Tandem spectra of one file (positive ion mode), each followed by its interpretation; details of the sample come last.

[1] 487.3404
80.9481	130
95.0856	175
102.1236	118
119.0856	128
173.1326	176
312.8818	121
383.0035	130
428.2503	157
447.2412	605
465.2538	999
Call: Ion formula C30H47O5+; adduct and structure open. This scan alone may not settle the call. tR 4.8 min.

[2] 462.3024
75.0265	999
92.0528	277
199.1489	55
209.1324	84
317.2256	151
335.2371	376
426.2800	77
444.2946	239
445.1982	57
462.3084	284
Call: [M+H-H2O]+ of C27H45NO4S; best candidate, uncertain: CSCCNC(=O)CCC(C)C1CCC2C3C(=O)CC4CC(O)CCC4(C)C3CC(O)C12C. tR 4.8 min.
Chance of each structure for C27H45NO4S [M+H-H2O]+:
- CSCCNC(=O)CCC(C)C1CCC2C3C(=O)CC4CC(O)CCC4(C)C3CC(O)C12C (0.57)
- something else (0.43)
Peak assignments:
- 462.3084: C27H44NO3S+ (precursor)
- 335.2371: C24H31O+
- 317.2256: C24H29+
- 209.1324: C16H17+
- 92.0528: C3H10NS+
- 75.0265: C3H7S+

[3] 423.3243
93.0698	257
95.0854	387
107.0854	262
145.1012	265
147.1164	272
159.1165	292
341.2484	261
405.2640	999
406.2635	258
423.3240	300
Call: Tentative composition C29H43O2+. This scan alone may not settle the call. tR 4.9 min.
Peak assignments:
- 423.3240: C29H43O2+ (precursor)
- 341.2484: C23H33O2+ (loss of C6H10)
- 159.1165: C12H15+
- 147.1164: C11H15+
- 145.1012: C11H13+
- 107.0854: C8H11+
- 95.0854: C7H11+
- 93.0698: C7H9+

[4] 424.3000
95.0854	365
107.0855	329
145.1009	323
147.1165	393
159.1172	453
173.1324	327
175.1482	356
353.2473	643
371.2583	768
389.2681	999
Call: Small ions: 173.1324 C13H17+, 159.1172 C12H15+, 147.1165 C11H15+, 145.1009 C11H13+, 107.0855 C8H11+, 95.0854 C7H11+. tR 4.9 min.

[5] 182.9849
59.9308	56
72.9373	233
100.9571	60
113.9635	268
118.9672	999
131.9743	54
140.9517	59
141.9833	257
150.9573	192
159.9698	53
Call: Likely inorganic or metal-containing ion. tR 5.0 min.

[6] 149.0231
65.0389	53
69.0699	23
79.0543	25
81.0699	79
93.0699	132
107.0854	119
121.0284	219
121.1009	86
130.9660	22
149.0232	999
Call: Ion formula C8H5O3+; adduct and structure open. tR 5.0 min.

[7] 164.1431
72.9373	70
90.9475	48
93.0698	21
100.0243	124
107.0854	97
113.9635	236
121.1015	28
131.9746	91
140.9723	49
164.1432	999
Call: Ion formula C11H18N+; adduct and structure open. This scan alone may not settle the call. tR 5.0 min.

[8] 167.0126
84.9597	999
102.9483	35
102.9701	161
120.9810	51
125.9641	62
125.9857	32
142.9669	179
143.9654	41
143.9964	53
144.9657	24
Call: Likely inorganic or metal-containing ion. tR 5.0 min.

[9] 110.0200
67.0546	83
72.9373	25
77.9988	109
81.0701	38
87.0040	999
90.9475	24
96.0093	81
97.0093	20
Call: Probably not a sample metabolite as such: magnesium adduct ion, MgC2H4N3O+. This scan alone may not settle the call. tR 5.0 min.

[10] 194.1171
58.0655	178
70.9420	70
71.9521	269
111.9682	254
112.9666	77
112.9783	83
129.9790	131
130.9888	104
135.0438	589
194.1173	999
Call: Ion C11H16NO2+, likely [M]+ of C11H16NO2; structure open. tR 5.0 min.

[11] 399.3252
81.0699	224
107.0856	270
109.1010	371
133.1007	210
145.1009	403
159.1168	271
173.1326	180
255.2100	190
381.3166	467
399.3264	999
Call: Ion formula C27H43O2+; adduct and structure open. Likely class: Steroids and steroid derivatives. tR 5.0 min.
Peak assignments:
- 399.3264: C27H43O2+ (precursor)
- 255.2100: C19H27+
- 173.1326: C13H17+
- 159.1168: C12H15+
- 145.1009: C11H13+
- 133.1007: C10H13+
- 109.1010: C8H13+
- 107.0856: C8H11+
- 81.0699: C6H9+

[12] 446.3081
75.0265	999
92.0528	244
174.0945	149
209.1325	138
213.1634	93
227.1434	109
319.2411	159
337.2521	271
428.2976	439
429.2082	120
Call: [M+H-2H2O]+ of C27H47NO4S; best candidate, uncertain: CSCCNC(=O)CCC(C)C1CCC2C3C(O)CC4CC(O)CCC4(C)C3CC(O)C12C. tR 5.1 min.
Chance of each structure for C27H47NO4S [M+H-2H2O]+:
- CSCCNC(=O)CCC(C)C1CCC2C3C(O)CC4CC(O)CCC4(C)C3CC(O)C12C (0.67)
- something else (0.33)
Peak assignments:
- 428.2976: C27H42NOS+ (loss of H2O)
- 337.2521: C24H33O+
- 319.2411: C24H31+
- 227.1434: C16H19O+
- 213.1634: C16H21+
- 209.1325: C16H17+
- 174.0945: C8H16NOS+
- 92.0528: C3H10NS+
- 75.0265: C3H7S+

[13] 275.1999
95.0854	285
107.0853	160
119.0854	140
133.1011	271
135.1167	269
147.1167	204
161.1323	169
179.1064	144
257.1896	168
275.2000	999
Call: Losses from the precursor: H2O to 257.1896. Small ions: 161.1323 C12H17+, 147.1167 C11H15+, 135.1167 C10H15+, 133.1011 C10H13+, 119.0854 C9H11+, 107.0853 C8H11+, 95.0854 C7H11+. tR 5.1 min.

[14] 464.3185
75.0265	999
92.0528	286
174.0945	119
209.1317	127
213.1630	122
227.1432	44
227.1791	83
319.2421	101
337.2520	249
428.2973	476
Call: [M+H-H2O]+ of C27H47NO4S; best candidate, uncertain: CSCCNC(=O)CCC(C)C1CCC2C3C(O)CC4CC(O)CCC4(C)C3CC(O)C12C. Likely class: Steroids and steroid derivatives. This scan alone may not settle the call. tR 5.1 min.
Chance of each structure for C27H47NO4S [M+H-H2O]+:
- CSCCNC(=O)CCC(C)C1CCC2C3C(O)CC4CC(O)CCC4(C)C3CC(O)C12C (0.54)
- CSCCNC(=O)CCC(C)C1CCC2C3C(O)C(O)C4CC(O)CCC4(C)C3CCC12C (0.08)
- something else (0.38)
Peak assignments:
- 428.2973: C27H42NOS+ (loss of 2 H2O)
- 337.2520: C24H33O+
- 319.2421: C24H31+
- 227.1791: C17H23+
- 227.1432: C16H19O+
- 213.1630: C16H21+
- 209.1317: C16H17+
- 174.0945: C8H16NOS+
- 92.0528: C3H10NS+
- 75.0265: C3H7S+

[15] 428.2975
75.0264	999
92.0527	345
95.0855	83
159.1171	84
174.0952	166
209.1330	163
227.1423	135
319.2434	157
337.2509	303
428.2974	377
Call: Tentative composition C27H42NOS+. tR 5.1 min.
Chance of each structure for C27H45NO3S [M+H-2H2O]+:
- CSCCNC(=O)CCC(C)C1CCC2C3C=CC4CC(O)CCC4(C)C3CC(O)C12C (in silico) (0.19)
- something else (0.81)
Peak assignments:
- 428.2974: C27H42NOS+ (precursor)
- 337.2509: C24H33O+ (loss of C3H9NS)
- 227.1423: C16H19O+
- 209.1330: C16H17+
- 174.0952: C8H16NOS+
- 159.1171: C12H15+
- 95.0855: C7H11+
- 92.0527: C3H10NS+
- 75.0264: C3H7S+

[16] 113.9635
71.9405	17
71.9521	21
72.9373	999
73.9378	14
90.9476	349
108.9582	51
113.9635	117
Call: Likely inorganic or metal-containing ion. tR 5.2 min.

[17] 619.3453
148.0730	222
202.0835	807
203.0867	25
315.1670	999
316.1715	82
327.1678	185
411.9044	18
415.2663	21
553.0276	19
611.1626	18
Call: Likely Stercobilinogen, CCC1C(=O)NC(Cc2[nH]c(Cc3[nH]c(CC4NC(=O)C(C)C4CC)c(C)c3CCC(=O)O)c(CCC(=O)O)c2C)C1C (C33H48N4O6, [M+Na]+). tR 5.2 min.
Chance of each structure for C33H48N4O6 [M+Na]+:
- Stercobilinogen, CCC1C(=O)NC(Cc2[nH]c(Cc3[nH]c(CC4NC(=O)C(C)C4CC)c(C)c3CCC(=O)O)c(CCC(=O)O)c2C)C1C (0.77)
- something else (0.23)
Peak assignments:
- 327.1678: C17H24N2NaO3+
- 202.0835: C10H13NNaO2+
- 148.0730: C7H11NNaO+

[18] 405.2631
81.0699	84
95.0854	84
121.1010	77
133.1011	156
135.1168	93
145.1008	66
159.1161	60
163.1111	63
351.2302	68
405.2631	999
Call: [M+H]+ of C24H36O5; a weak lead is 6,7-diketolithocholic acid, CC(CCC(=O)O)C1CCC2C3C(=O)C(=O)C4CC(O)CCC4(C)C3CCC12C or something close to it. Likely class: Steroids and steroid derivatives. tR 5.2 min.
Chance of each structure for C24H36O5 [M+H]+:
- 6,7-diketolithocholic acid, CC(CCC(=O)O)C1CCC2C3C(=O)C(=O)C4CC(O)CCC4(C)C3CCC12C (0.15)
- 2beta,3beta-Dihydroxy-6-oxo-5alpha-chol-7-en-24-oic acid, CC(CCC(=O)O)C1CCC2C3=CC(=O)C4CC(O)C(O)CC4(C)C3CCC21C (0.09)
- CC(CCC(=O)O)C1CCC2C3C(=O)CC4=CC(O)CC(O)C4(C)C3CCC12C (0.09)
- CC(CCC(=O)O)C1CCC2C3CCC4CC(O)C(=O)C(=O)C4(C)C3CCC12C (0.04)
- something else (0.63)
Peak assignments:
- 405.2631: C24H37O5+ (precursor)
- 351.2302: C24H31O2+ (loss of 3 H2O)
- 163.1111: C11H15O+
- 159.1161: C12H15+
- 145.1008: C11H13+
- 135.1168: C10H15+
- 133.1011: C10H13+
- 121.1010: C9H13+
- 95.0854: C7H11+
- 81.0699: C6H9+

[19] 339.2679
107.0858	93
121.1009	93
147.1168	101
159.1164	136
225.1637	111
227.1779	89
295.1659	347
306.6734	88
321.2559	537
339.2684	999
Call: Tentative composition C24H35O+. tR 5.2 min.
Chance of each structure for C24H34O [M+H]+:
- CC12CCC3C(CCC4CC(=C5C=CC=C5)CCC43C)C1CCC2O (0.10)
- C=C1C(=CC=C2CCCC3(C)C(CC#CCC)CCC23)CCCC1O (0.05)
- something else (0.85)
Peak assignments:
- 339.2684: C24H35O+ (precursor)
- 321.2559: C24H33+ (loss of H2O)
- 225.1637: C17H21+
- 159.1164: C12H15+
- 147.1168: C11H15+
- 121.1009: C9H13+
- 107.0858: C8H11+

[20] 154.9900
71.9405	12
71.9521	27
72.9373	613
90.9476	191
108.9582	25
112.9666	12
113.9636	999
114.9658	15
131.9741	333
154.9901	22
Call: Likely inorganic or metal-containing ion. tR 5.3 min.

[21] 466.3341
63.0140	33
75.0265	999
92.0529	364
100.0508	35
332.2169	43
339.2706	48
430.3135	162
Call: [M+H]+ of C27H47NO3S; a weak lead is CSCCNC(=O)CCC(C)C1CCC2C3C(O)CC4CC(O)CCC4(C)C3CCC12C or something close to it. Likely class: Steroids and steroid derivatives. tR 5.3 min.
Chance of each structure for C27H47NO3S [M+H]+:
- CSCCNC(=O)CCC(C)C1CCC2C3C(O)CC4CC(O)CCC4(C)C3CCC12C (0.20)
- CSCCNC(=O)CCC(C)C1CCC2C3CCC4CC(O)CCC4(C)C3CC(O)C12C (0.08)
- CSCCNC(=O)CCC(C)C1CCC2C3CC(O)C4CC(O)CCC4(C)C3CCC12C (in silico) (0.05)
- something else (0.67)
Peak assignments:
- 430.3135: C27H44NOS+ (loss of 2 H2O)
- 339.2706: C21H39OS+
- 92.0529: C3H10NS+
- 75.0265: C3H7S+

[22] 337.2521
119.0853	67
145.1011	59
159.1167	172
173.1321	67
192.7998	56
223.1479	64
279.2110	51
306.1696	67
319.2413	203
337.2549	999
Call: Losses from the precursor: H2O to 319.2413. Small ions: 173.1321 C13H17+, 159.1167 C12H15+, 145.1011 C11H13+, 119.0853 C9H11+. tR 5.3 min.

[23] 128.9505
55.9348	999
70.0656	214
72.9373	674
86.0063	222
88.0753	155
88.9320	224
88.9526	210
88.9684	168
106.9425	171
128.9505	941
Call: Probably not a sample metabolite as such: iron adduct ion, FeC2H3NO2+. tR 5.3 min.

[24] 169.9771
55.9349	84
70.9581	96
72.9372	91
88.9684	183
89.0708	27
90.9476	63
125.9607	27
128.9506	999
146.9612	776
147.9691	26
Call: Likely inorganic or metal-containing ion. tR 5.3 min.

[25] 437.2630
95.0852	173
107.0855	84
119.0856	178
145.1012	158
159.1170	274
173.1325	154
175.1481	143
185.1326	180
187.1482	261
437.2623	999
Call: Tentative formulas, best first: C23H37N2O6+ 0.26. Small ions: 173.1325 C13H17+, 159.1170 C12H15+, 145.1012 C11H13+, 119.0856 C9H11+, 107.0855 C8H11+, 95.0852 C7H11+. tR 5.3 min.

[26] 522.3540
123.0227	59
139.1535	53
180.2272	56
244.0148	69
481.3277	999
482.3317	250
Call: Tentative composition C26H53NO7P+. Likely class: Glycerophospholipids. tR 5.4 min.
Peak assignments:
- 481.3277: C24H50O7P+ (loss of C2H3N)

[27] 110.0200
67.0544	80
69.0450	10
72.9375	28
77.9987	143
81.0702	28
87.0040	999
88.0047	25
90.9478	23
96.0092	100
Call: Probably not a sample metabolite as such: magnesium adduct ion, MgC2H4N3O+. This scan alone may not settle the call. tR 5.4 min.

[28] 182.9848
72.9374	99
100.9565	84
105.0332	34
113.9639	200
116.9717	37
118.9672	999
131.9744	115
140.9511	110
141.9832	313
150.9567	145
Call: Likely inorganic or metal-containing ion. tR 5.5 min.

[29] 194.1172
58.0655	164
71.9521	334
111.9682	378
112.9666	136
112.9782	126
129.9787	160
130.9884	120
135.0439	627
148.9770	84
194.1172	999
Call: Ion C11H16NO2+, likely [M]+ of C11H16NO2; structure open. tR 5.5 min.

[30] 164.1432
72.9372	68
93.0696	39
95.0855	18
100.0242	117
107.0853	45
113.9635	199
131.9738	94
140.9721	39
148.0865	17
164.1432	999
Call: Ion formula C11H18N+; adduct and structure open. Another ion of the same compound would help confirm this. tR 5.5 min.

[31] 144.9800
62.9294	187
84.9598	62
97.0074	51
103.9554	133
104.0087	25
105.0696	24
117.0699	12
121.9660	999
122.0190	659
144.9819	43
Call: Likely inorganic or metal-containing ion. tR 5.5 min.

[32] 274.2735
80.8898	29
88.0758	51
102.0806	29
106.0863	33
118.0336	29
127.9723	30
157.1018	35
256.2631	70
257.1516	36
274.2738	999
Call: Ion formula C16H36NO2+; adduct and structure open. tR 5.5 min.

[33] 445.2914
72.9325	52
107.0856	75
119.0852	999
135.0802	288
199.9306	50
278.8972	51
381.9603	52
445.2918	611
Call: Tentative formulas, best first: C25H42NaO5+ 0.13. Small ions: 135.0802 C9H11O+, 119.0852 C9H11+, 107.0856 C8H11+. tR 5.5 min.

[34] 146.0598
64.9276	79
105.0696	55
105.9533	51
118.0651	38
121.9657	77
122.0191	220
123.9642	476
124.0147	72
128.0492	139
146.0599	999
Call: Ion formula C9H8NO+; adduct and structure open. tR 5.6 min.

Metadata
Species: Rattus
Instrument: Q Exactive
Study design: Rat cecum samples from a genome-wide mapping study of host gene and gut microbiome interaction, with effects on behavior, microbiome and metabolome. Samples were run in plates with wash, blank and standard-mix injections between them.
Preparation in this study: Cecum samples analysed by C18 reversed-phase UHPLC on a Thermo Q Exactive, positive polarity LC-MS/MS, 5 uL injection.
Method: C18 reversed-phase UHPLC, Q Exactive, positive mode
Material: cecum
Title: SEED - Rat Cecum
Accession: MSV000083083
